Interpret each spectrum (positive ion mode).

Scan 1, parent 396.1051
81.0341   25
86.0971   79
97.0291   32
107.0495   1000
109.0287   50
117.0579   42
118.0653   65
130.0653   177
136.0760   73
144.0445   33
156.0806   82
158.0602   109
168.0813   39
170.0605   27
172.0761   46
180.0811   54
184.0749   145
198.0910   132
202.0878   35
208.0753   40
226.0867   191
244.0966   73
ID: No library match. Formula: undetermined. Fragments with one fitting formula: 136.0760 C8H10NO+, 130.0653 C9H8N+, 118.0653 C8H8N+, 107.0495 C7H7O+, 86.0971 C5H12N+. Observed at 9.4 min.

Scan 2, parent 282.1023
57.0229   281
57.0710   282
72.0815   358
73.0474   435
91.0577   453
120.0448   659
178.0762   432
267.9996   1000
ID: Tentative composition C11H16N5O2S+. A better scan would help confirm this. Observed at 9.1 min.
Peak assignments: 57.0710 C4H9+ | 72.0815 C4H10N+ | 91.0577 C4H11S+ | 120.0448 C7H6NO+

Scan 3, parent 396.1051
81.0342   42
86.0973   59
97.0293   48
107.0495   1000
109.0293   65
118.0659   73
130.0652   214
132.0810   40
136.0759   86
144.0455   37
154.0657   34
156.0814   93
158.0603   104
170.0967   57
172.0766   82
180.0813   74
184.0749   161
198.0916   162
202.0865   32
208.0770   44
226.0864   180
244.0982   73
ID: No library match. Formula: undetermined. Fragments with one fitting formula: 170.0967 C12H12N+, 156.0814 C11H10N+, 136.0759 C8H10NO+, 130.0652 C9H8N+, 118.0659 C8H8N+, 109.0293 C6H5O2+, 107.0495 C7H7O+, 86.0973 C5H12N+. Observed at 9.4 min.

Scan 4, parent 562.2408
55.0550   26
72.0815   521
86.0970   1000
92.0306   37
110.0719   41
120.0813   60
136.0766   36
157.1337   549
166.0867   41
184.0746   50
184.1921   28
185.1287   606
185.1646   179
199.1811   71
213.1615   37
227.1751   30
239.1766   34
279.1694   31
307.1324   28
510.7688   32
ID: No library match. Formula: undetermined. Fragments with one fitting formula: 157.1337 C8H17N2O+, 120.0813 C8H10N+, 86.0970 C5H12N+, 72.0815 C4H10N+. Observed at 9.2 min.

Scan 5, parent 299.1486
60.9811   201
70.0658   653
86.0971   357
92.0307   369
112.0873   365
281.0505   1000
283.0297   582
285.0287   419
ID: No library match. Formula: undetermined. Fragments with one fitting formula: 112.0873 C5H10N3+, 86.0971 C5H12N+, 70.0658 C4H8N+. Observed at 8.8 min.

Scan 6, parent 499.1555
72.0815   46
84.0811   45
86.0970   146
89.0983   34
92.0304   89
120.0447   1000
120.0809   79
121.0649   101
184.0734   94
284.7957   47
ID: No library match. Formula: undetermined. Fragments with one fitting formula: 121.0649 C8H9O+, 120.0809 C8H10N+, 86.0970 C5H12N+. Observed at 8.3 min.

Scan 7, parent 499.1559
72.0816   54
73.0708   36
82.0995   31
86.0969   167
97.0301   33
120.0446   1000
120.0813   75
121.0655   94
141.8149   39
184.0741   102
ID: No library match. Candidate ion formulas, none certain: C21H27N2O12+ (score 0.71, explains 77%). If right, neutral C21H26N2O12, [M+H]+. Assuming C21H27N2O12+: assigned ions: 121.0655 C8H9O+, 120.0813 C8H10N+, 120.0446 C7H6NO+, 86.0969 C5H12N+, 72.0816 C4H10N+. Observed at 8.3 min.

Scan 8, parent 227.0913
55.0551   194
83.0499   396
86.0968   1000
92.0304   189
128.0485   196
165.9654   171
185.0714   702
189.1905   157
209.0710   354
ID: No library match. Formula: undetermined. Fragments with one fitting formula: 83.0499 C5H7O+. Observed at 7.9 min.

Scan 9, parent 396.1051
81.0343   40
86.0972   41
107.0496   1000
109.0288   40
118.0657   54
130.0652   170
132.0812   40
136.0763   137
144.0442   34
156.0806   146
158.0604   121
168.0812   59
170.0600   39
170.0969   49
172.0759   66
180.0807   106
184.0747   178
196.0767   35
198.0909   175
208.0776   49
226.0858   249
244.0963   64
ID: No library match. Formula: undetermined. Fragments with one fitting formula: 156.0806 C11H10N+, 136.0763 C8H10NO+, 130.0652 C9H8N+, 118.0657 C8H8N+, 107.0496 C7H7O+. Observed at 9.4 min.

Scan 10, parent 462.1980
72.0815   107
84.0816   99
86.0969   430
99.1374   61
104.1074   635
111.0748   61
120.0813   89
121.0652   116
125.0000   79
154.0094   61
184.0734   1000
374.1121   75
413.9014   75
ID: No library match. Formula: undetermined. Fragments with one fitting formula: 121.0652 C8H9O+, 120.0813 C8H10N+, 104.1074 C5H14NO+, 86.0969 C5H12N+, 84.0816 C5H10N+, 72.0815 C4H10N+. Observed at 8.6 min.

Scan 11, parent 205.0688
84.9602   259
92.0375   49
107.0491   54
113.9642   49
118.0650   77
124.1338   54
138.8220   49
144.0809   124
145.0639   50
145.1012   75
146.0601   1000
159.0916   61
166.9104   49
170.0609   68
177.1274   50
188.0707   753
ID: Tentative composition C6H14NaO6+. Much of the strong signal is not assigned to this ion. Observed at 9.3 min.

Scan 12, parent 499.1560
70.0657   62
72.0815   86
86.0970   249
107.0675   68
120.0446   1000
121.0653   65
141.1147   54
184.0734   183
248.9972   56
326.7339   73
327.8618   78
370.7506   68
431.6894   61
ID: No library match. Candidate ion formulas, none certain: C21H27N2O12+ (score 0.61, explains 71%). If right, neutral C21H26N2O12, [M+H]+. Assuming C21H27N2O12+: peaks explained: 121.0653 C8H9O+, 120.0446 C7H6NO+, 86.0970 C5H12N+, 72.0815 C4H10N+, 70.0657 C4H8N+. Observed at 8.3 min.

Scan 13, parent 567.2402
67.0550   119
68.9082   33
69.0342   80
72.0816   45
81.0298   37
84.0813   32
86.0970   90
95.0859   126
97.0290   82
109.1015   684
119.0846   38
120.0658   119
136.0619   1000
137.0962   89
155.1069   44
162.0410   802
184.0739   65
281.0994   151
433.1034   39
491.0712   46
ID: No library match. Formula: undetermined. Fragments with one fitting formula: 137.0962 C9H13O+, 136.0619 C5H6N5+, 120.0658 C4H10NO3+, 109.1015 C8H13+, 97.0290 C5H5O2+, 95.0859 C7H11+, 86.0970 C5H12N+, 69.0342 C4H5O+, 67.0550 C5H7+. Observed at 9.0 min.

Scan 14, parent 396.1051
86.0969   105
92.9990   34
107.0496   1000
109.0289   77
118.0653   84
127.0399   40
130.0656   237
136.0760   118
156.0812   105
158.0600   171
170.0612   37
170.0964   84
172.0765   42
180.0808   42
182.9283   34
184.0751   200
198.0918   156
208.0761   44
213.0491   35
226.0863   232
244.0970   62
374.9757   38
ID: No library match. Candidate ion formulas, none certain: C17H22N3O4S2+ (score 0.15, explains 94%). Fragments with one fitting formula: 170.0964 C12H12N+, 156.0812 C11H10N+, 136.0760 C8H10NO+, 130.0656 C9H8N+, 118.0653 C8H8N+, 109.0289 C6H5O2+, 107.0496 C7H7O+, 86.0969 C5H12N+. Observed at 9.4 min.

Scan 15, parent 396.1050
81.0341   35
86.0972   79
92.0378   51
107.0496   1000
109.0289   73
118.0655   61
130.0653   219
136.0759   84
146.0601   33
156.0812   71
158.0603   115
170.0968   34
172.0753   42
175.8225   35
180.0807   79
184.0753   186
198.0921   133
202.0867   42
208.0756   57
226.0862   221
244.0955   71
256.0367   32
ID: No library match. Candidate ion formulas, none certain: C17H22N3O4S2+ (score 0.50, explains 94%). Fragments with one fitting formula: 156.0812 C11H10N+, 136.0759 C8H10NO+, 130.0653 C9H8N+, 118.0655 C8H8N+, 109.0289 C6H5O2+, 107.0496 C7H7O+, 86.0972 C5H12N+. Observed at 9.4 min.

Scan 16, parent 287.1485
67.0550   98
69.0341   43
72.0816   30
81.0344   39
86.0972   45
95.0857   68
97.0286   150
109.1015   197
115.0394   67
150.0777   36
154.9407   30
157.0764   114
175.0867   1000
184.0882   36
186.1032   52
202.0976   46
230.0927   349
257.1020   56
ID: Ion formula C14H23O6+; adduct and structure open. A better scan would help confirm this. Much of the strong signal is not assigned to this ion. Observed at 7.9 min.

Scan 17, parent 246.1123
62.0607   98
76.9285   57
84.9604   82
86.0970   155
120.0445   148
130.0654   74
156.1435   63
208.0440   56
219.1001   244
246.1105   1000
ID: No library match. Formula: undetermined. Fragments with one fitting formula: 130.0654 C9H8N+, 86.0970 C5H12N+, 62.0607 C2H8NO+. Observed at 8.7 min.

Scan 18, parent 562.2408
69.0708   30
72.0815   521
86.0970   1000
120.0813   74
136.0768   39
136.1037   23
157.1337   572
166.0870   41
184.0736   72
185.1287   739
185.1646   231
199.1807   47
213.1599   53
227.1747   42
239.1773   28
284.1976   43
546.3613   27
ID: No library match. Formula: undetermined. Fragments with one fitting formula: 157.1337 C8H17N2O+, 120.0813 C8H10N+, 86.0970 C5H12N+, 72.0815 C4H10N+. Observed at 9.2 min.

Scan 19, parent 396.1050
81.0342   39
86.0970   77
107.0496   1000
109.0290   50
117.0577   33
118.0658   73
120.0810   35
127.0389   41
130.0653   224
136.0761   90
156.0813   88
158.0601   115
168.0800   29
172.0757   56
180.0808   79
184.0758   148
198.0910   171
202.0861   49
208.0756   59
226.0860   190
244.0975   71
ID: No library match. Candidate ion formulas, none certain: C19H19NNaO7+ (score 0.37, explains 94%); C17H22N3O4S2+ (score 0.30, explains 100%). Fragments with one fitting formula: 156.0813 C11H10N+, 136.0761 C8H10NO+, 130.0653 C9H8N+, 118.0658 C8H8N+, 107.0496 C7H7O+, 86.0970 C5H12N+. Observed at 9.4 min.

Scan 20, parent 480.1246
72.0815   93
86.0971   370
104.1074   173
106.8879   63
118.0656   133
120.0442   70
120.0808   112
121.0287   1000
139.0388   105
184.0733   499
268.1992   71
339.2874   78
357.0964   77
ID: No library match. Candidate ion formulas, none certain: C20H22N3O11+ (score 0.27, explains 85%). Fragments with one fitting formula: 120.0808 C8H10N+, 118.0656 C8H8N+, 104.1074 C5H14NO+, 86.0971 C5H12N+, 72.0815 C4H10N+. Observed at 9.3 min.

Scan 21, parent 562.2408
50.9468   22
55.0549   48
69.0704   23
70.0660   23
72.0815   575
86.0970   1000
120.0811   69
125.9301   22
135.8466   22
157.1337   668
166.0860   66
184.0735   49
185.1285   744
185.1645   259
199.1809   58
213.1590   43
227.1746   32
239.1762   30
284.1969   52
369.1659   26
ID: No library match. Formula: undetermined. Fragments with one fitting formula: 157.1337 C8H17N2O+, 120.0811 C8H10N+, 86.0970 C5H12N+, 72.0815 C4H10N+. Observed at 9.2 min.

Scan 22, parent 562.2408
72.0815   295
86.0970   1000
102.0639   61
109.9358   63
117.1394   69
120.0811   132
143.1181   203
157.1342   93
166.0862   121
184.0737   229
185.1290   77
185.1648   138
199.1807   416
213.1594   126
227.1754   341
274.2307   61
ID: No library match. Formula: undetermined. Fragments with one fitting formula: 157.1342 C8H17N2O+, 143.1181 C7H15N2O+, 120.0811 C8H10N+, 117.1394 C6H17N2+, 86.0970 C5H12N+, 72.0815 C4H10N+. Observed at 9.1 min.

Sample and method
Organism or sample type: Caenorhabditis elegans
MS platform: Q Exactive HF
Sample: material: worm body (endo-metabolome); method: MS2 acquisition: prm; genotype: wild type (N2)
Project: Modular metabolite assembly in C. elegans depends on carboxylesterases and formation of lysosome-related organelles
Repository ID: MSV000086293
